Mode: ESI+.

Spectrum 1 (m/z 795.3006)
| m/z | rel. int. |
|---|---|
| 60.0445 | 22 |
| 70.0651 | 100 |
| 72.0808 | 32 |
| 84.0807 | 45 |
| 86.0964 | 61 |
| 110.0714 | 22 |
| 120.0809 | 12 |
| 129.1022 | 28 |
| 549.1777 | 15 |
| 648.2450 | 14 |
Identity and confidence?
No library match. No formula scored well. Fragments with one fitting formula: 129.1022 C6H13N2O+, 120.0809 C8H10N+, 110.0714 C5H8N3+, 86.0964 C5H12N+, 84.0807 C5H10N+, 72.0808 C4H10N+, 70.0651 C4H8N+, 60.0445 C2H6NO+. It comes off at 3.8 min.

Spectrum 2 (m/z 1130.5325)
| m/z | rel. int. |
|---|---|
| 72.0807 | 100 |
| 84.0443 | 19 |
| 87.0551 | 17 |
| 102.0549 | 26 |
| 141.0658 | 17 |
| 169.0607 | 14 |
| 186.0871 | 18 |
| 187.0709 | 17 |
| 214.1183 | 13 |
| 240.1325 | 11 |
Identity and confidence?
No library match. No formula scored well. Fragments with one fitting formula: 169.0607 C7H9N2O3+, 141.0658 C6H9N2O2+, 102.0549 C4H8NO2+, 87.0551 C3H7N2O+, 84.0443 C4H6NO+, 72.0807 C4H10N+. It comes off at 3.8 min.

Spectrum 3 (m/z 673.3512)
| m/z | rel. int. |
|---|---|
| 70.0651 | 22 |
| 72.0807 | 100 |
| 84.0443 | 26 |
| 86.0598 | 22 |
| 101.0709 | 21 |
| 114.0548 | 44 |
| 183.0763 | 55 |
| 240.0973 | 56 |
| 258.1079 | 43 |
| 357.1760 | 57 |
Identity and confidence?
Ion formula probably C28H49N8O11+. (p = 0.71). It comes off at 3.8 min.
Annotated peaks: 70.0651: C4H8N+ | 72.0807: C4H10N+ | 84.0443: C4H6NO+ | 86.0598: C4H8NO+ | 101.0709: C4H9N2O+ | 114.0548: C5H8NO2+ | 183.0763: C8H11N2O3+ | 240.0973: C10H14N3O4+ | 258.1079: C10H16N3O5+

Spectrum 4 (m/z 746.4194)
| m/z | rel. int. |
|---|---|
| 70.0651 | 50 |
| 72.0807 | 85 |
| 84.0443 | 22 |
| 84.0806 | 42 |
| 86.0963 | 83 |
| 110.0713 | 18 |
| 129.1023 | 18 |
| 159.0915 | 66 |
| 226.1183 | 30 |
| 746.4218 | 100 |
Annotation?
C35H56N9O9+; most likely C35H55N9O9 as [M+H]+. No structure assigned. (p = 0.79). It comes off at 3.8 min.
Annotated peaks: 70.0651: C4H8N+ | 72.0807: C4H10N+ | 84.0443: C4H6NO+ | 84.0806: C5H10N+ | 86.0963: C5H12N+ | 110.0713: C5H8N3+ | 129.1023: C6H13N2O+ | 159.0915: C10H11N2+ | 226.1183: C10H16N3O3+ | 746.4218: C35H56N9O9+ precursor

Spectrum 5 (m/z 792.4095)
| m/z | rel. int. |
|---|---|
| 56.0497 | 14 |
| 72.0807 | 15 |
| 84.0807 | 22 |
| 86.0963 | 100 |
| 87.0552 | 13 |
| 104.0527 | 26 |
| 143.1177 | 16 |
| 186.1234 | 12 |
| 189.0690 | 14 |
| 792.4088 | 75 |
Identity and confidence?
Ion formula probably C33H62N9O9S2+. (p = 0.71). It comes off at 3.9 min.
Annotated peaks: 56.0497: C3H6N+ | 72.0807: C4H10N+ | 84.0807: C5H10N+ | 86.0963: C5H12N+ | 87.0552: C3H7N2O+ | 104.0527: C4H10NS+ | 143.1177: C7H15N2O+ | 186.1234: C8H16N3O2+ | 792.4088: C33H62N9O9S2+ precursor

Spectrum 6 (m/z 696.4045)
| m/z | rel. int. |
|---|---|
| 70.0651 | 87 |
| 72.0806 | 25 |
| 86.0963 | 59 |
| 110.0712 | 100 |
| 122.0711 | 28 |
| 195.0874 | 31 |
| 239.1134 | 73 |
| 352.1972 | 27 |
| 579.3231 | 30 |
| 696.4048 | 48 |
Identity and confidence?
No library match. No formula scored well. Fragments with one fitting formula: 122.0711 C6H8N3+, 110.0712 C5H8N3+, 86.0963 C5H12N+, 72.0806 C4H10N+, 70.0651 C4H8N+. It comes off at 3.9 min.

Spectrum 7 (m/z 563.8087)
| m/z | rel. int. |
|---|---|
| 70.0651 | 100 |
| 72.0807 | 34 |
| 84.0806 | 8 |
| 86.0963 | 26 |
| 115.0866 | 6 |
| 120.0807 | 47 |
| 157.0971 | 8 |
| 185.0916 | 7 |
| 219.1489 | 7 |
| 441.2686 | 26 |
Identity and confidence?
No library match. No formula scored well. Fragments with one fitting formula: 157.0971 C7H13N2O2+, 120.0807 C8H10N+, 115.0866 C5H11N2O+, 86.0963 C5H12N+, 84.0806 C5H10N+, 72.0807 C4H10N+, 70.0651 C4H8N+. It comes off at 3.9 min.

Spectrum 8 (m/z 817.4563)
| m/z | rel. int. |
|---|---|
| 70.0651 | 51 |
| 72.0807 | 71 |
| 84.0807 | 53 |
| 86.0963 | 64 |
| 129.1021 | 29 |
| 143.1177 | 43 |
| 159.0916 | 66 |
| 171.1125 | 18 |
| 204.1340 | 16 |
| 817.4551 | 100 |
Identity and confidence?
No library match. No formula scored well. Fragments with one fitting formula: 171.1125 C8H15N2O2+, 159.0916 C10H11N2+, 143.1177 C7H15N2O+, 129.1021 C6H13N2O+, 86.0963 C5H12N+, 84.0807 C5H10N+, 72.0807 C4H10N+, 70.0651 C4H8N+. It comes off at 3.9 min.

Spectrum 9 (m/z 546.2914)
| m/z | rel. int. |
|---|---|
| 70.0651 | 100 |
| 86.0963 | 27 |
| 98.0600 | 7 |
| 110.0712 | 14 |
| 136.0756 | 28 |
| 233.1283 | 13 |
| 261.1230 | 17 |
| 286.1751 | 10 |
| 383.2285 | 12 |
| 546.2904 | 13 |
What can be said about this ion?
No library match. Tentative formulas, best first: C27H40N5O7+ 0.17. Fragments with one fitting formula: 136.0756 C8H10NO+, 110.0712 C5H8N3+, 98.0600 C5H8NO+, 86.0963 C5H12N+, 70.0651 C4H8N+. It comes off at 3.9 min.

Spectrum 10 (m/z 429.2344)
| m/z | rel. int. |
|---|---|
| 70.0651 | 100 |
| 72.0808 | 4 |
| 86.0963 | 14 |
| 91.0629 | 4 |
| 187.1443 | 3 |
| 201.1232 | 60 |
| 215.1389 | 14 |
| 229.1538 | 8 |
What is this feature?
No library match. No formula scored well. Fragments with one fitting formula: 86.0963 C5H12N+, 70.0651 C4H8N+. It comes off at 4.0 min.

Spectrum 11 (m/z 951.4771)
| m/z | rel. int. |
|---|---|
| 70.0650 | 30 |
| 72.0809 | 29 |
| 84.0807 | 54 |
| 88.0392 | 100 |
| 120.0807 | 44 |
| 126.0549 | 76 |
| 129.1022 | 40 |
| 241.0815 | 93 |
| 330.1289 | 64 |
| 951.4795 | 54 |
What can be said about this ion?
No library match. No formula scored well. Fragments with one fitting formula: 129.1022 C6H13N2O+, 126.0549 C6H8NO2+, 120.0807 C8H10N+, 88.0392 C3H6NO2+, 84.0807 C5H10N+, 72.0809 C4H10N+, 70.0650 C4H8N+. It comes off at 4.0 min.

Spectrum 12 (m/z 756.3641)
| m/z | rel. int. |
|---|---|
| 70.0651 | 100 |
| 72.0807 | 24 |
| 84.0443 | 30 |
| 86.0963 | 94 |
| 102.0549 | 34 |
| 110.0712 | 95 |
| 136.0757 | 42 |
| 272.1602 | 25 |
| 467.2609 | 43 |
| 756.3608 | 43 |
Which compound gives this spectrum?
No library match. No formula scored well. Fragments with one fitting formula: 136.0757 C8H10NO+, 110.0712 C5H8N3+, 102.0549 C4H8NO2+, 86.0963 C5H12N+, 84.0443 C4H6NO+, 72.0807 C4H10N+, 70.0651 C4H8N+. It comes off at 4.0 min.

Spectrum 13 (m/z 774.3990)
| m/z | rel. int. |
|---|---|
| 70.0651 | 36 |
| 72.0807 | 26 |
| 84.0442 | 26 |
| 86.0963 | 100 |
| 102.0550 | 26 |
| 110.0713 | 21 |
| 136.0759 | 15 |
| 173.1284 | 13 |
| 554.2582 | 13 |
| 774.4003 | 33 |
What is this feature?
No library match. No formula scored well. Fragments with one fitting formula: 173.1284 C8H17N2O2+, 136.0759 C8H10NO+, 110.0713 C5H8N3+, 102.0550 C4H8NO2+, 86.0963 C5H12N+, 84.0442 C4H6NO+, 72.0807 C4H10N+, 70.0651 C4H8N+. It comes off at 4.1 min.

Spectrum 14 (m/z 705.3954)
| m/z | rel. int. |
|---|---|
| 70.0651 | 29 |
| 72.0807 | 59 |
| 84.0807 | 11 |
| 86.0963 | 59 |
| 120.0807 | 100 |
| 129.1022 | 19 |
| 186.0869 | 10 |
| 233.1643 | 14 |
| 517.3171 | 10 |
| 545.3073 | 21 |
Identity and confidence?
Ion formula probably C38H53N6O7+. (p = 0.80). It comes off at 4.1 min.
Annotated peaks: 70.0651: C4H8N+ | 72.0807: C4H10N+ | 84.0807: C5H10N+ | 86.0963: C5H12N+ | 120.0807: C8H10N+ | 129.1022: C6H13N2O+ | 186.0869: C7H12N3O3+ | 233.1643: C14H21N2O+ | 545.3073: C27H41N6O6+ (loss of C11H12O)

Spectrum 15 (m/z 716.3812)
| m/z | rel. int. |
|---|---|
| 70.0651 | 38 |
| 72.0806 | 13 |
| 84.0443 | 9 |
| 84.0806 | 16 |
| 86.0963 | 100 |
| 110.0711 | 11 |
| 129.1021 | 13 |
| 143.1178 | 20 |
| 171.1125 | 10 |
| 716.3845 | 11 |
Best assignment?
Ion formula probably C31H54N7O12+. (p = 0.69). It comes off at 4.3 min.
Annotated peaks: 70.0651: C4H8N+ | 72.0806: C4H10N+ | 84.0443: C4H6NO+ | 84.0806: C5H10N+ | 86.0963: C5H12N+ | 110.0711: C5H8N3+ | 129.1021: C6H13N2O+ | 143.1178: C7H15N2O+ | 171.1125: C8H15N2O2+ | 716.3845: C31H54N7O12+ precursor

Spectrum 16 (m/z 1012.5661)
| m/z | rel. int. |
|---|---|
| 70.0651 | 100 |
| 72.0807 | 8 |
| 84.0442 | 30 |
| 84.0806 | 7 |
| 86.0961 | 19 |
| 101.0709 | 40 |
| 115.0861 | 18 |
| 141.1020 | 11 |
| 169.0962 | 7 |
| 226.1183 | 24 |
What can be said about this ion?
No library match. No formula scored well. Fragments with one fitting formula: 141.1020 C7H13N2O+, 115.0861 C5H11N2O+, 101.0709 C4H9N2O+, 86.0961 C5H12N+, 84.0806 C5H10N+, 84.0442 C4H6NO+, 72.0807 C4H10N+, 70.0651 C4H8N+. It comes off at 4.3 min.

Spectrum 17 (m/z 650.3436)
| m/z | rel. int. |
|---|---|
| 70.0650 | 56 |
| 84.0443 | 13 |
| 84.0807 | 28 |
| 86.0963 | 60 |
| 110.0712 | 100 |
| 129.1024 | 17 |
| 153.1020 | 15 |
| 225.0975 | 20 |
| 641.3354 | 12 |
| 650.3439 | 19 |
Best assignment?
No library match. No formula scored well. Fragments with one fitting formula: 153.1020 C8H13N2O+, 129.1024 C6H13N2O+, 110.0712 C5H8N3+, 86.0963 C5H12N+, 84.0807 C5H10N+, 84.0443 C4H6NO+, 70.0650 C4H8N+. It comes off at 4.4 min.

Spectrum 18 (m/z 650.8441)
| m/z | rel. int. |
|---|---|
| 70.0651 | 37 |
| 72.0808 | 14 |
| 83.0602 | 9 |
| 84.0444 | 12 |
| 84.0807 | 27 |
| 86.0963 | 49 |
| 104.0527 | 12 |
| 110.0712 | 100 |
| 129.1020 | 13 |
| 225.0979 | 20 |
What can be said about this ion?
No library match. No formula scored well. Fragments with one fitting formula: 129.1020 C6H13N2O+, 110.0712 C5H8N3+, 86.0963 C5H12N+, 84.0807 C5H10N+, 84.0444 C4H6NO+, 83.0602 C4H7N2+, 72.0808 C4H10N+, 70.0651 C4H8N+. It comes off at 4.4 min.

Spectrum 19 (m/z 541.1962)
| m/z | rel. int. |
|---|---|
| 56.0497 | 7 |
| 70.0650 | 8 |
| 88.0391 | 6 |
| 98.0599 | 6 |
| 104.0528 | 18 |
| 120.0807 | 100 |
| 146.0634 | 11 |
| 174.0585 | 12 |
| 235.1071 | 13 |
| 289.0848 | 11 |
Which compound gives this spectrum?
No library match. No formula scored well. Fragments with one fitting formula: 120.0807 C8H10N+, 98.0599 C5H8NO+, 88.0391 C3H6NO2+, 70.0650 C4H8N+, 56.0497 C3H6N+. It comes off at 4.4 min.

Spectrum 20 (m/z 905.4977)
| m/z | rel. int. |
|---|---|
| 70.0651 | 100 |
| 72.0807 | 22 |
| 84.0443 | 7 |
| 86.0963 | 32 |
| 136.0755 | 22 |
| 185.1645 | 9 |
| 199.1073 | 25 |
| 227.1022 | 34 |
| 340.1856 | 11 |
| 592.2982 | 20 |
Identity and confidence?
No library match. No formula scored well. Fragments with one fitting formula: 136.0755 C8H10NO+, 86.0963 C5H12N+, 84.0443 C4H6NO+, 72.0807 C4H10N+, 70.0651 C4H8N+. It comes off at 4.4 min.

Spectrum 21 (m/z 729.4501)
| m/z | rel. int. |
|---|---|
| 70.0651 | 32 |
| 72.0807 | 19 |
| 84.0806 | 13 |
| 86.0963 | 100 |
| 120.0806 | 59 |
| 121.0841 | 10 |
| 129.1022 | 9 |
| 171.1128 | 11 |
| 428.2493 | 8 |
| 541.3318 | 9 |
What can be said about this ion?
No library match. No formula scored well. Fragments with one fitting formula: 171.1128 C8H15N2O2+, 129.1022 C6H13N2O+, 120.0806 C8H10N+, 86.0963 C5H12N+, 84.0806 C5H10N+, 72.0807 C4H10N+, 70.0651 C4H8N+. It comes off at 4.4 min.

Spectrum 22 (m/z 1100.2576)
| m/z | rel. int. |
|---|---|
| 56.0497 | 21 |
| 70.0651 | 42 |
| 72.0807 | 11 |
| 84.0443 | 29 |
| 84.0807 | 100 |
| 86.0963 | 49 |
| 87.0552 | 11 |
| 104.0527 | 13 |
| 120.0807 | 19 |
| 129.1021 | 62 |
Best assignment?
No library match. No formula scored well. Fragments with one fitting formula: 129.1021 C6H13N2O+, 120.0807 C8H10N+, 87.0552 C3H7N2O+, 86.0963 C5H12N+, 84.0807 C5H10N+, 84.0443 C4H6NO+, 72.0807 C4H10N+, 70.0651 C4H8N+, 56.0497 C3H6N+. It comes off at 4.6 min.

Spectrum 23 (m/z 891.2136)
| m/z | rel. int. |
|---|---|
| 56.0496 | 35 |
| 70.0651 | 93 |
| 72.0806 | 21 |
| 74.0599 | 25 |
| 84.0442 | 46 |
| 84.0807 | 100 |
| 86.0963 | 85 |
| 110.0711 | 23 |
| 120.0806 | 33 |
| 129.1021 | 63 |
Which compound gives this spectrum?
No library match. No formula scored well. Fragments with one fitting formula: 129.1021 C6H13N2O+, 120.0806 C8H10N+, 110.0711 C5H8N3+, 86.0963 C5H12N+, 84.0807 C5H10N+, 84.0442 C4H6NO+, 74.0599 C3H8NO+, 72.0806 C4H10N+, 70.0651 C4H8N+, 56.0496 C3H6N+. It comes off at 4.6 min.

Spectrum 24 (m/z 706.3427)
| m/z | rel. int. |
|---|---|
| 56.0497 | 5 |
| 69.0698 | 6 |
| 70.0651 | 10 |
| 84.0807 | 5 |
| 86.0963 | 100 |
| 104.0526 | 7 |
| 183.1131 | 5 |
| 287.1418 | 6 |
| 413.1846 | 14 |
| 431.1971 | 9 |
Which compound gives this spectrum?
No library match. No formula scored well. Fragments with one fitting formula: 86.0963 C5H12N+, 70.0651 C4H8N+, 69.0698 C5H9+. It comes off at 4.6 min.

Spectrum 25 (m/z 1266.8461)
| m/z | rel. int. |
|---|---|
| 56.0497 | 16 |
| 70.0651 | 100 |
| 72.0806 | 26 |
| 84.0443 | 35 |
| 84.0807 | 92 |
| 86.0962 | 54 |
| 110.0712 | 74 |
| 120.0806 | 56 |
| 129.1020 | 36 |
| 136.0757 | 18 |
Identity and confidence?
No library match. No formula scored well. Fragments with one fitting formula: 136.0757 C8H10NO+, 129.1020 C6H13N2O+, 120.0806 C8H10N+, 110.0712 C5H8N3+, 86.0962 C5H12N+, 84.0807 C5H10N+, 84.0443 C4H6NO+, 72.0806 C4H10N+, 70.0651 C4H8N+, 56.0497 C3H6N+. It comes off at 4.7 min.

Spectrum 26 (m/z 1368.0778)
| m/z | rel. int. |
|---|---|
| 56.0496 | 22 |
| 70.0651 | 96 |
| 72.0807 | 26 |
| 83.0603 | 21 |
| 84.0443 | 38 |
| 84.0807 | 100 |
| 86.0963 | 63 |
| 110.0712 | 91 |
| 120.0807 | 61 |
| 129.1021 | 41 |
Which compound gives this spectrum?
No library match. No formula scored well. Fragments with one fitting formula: 129.1021 C6H13N2O+, 120.0807 C8H10N+, 110.0712 C5H8N3+, 86.0963 C5H12N+, 84.0807 C5H10N+, 84.0443 C4H6NO+, 83.0603 C4H7N2+, 72.0807 C4H10N+, 70.0651 C4H8N+, 56.0496 C3H6N+. It comes off at 4.7 min.

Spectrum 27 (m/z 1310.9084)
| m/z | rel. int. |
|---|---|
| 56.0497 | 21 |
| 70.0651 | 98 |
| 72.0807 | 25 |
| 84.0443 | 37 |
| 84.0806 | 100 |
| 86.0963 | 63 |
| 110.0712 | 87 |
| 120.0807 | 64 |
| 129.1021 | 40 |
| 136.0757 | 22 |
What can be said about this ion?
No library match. No formula scored well. Fragments with one fitting formula: 136.0757 C8H10NO+, 129.1021 C6H13N2O+, 120.0807 C8H10N+, 110.0712 C5H8N3+, 86.0963 C5H12N+, 84.0806 C5H10N+, 84.0443 C4H6NO+, 72.0807 C4H10N+, 70.0651 C4H8N+, 56.0497 C3H6N+. It comes off at 4.7 min.

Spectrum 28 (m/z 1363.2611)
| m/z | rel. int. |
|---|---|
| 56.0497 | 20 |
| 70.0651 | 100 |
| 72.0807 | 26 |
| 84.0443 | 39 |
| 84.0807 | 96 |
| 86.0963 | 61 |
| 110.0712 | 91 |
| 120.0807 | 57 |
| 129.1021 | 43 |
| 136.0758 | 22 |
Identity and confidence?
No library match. No formula scored well. Fragments with one fitting formula: 136.0758 C8H10NO+, 129.1021 C6H13N2O+, 120.0807 C8H10N+, 110.0712 C5H8N3+, 86.0963 C5H12N+, 84.0807 C5H10N+, 84.0443 C4H6NO+, 72.0807 C4H10N+, 70.0651 C4H8N+, 56.0497 C3H6N+. It comes off at 4.7 min.

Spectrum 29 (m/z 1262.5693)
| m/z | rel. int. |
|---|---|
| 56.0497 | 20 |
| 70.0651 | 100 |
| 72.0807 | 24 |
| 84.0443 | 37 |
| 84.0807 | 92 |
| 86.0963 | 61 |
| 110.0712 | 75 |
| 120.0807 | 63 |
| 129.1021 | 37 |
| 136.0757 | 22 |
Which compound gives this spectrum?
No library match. No formula scored well. Fragments with one fitting formula: 136.0757 C8H10NO+, 129.1021 C6H13N2O+, 120.0807 C8H10N+, 110.0712 C5H8N3+, 86.0963 C5H12N+, 84.0807 C5H10N+, 84.0443 C4H6NO+, 72.0807 C4H10N+, 70.0651 C4H8N+, 56.0497 C3H6N+. It comes off at 4.7 min.

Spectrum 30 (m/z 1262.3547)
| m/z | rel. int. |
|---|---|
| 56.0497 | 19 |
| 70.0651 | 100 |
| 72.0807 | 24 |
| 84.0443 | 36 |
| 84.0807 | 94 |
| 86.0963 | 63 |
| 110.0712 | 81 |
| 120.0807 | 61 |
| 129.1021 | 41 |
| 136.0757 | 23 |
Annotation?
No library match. No formula scored well. Fragments with one fitting formula: 136.0757 C8H10NO+, 129.1021 C6H13N2O+, 120.0807 C8H10N+, 110.0712 C5H8N3+, 86.0963 C5H12N+, 84.0807 C5H10N+, 84.0443 C4H6NO+, 72.0807 C4H10N+, 70.0651 C4H8N+, 56.0497 C3H6N+. It comes off at 4.7 min.

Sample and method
Organism: Mus musculus
Mass spectrometer: Q Exactive
This injection: extract: 70% methanol; material: ileum
Study: BAAT knockout mouse metabolome
Tags: Mouse, bile acid, BAAT
